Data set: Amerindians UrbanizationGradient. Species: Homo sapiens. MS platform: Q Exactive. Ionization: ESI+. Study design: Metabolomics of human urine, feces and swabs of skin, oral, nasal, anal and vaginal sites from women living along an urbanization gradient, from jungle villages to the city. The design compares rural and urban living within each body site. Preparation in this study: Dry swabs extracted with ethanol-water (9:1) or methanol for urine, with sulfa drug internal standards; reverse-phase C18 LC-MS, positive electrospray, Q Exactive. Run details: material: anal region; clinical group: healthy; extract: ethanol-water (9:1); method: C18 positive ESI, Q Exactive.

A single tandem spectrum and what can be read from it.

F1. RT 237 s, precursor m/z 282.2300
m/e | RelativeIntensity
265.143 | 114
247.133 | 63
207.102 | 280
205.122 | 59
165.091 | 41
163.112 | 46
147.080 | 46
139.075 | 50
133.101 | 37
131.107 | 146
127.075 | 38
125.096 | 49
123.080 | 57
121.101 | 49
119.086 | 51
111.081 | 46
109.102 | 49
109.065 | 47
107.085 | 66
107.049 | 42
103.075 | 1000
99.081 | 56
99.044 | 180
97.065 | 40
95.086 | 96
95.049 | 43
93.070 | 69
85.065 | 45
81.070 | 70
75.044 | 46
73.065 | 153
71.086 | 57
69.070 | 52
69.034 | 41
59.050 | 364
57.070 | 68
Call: Low-mass fragments fit 81.070 C6H9+, 73.065 C4H9O+, 71.086 C5H11+, 69.070 C5H9+, 59.050 C3H7O+, 57.070 C4H9+.
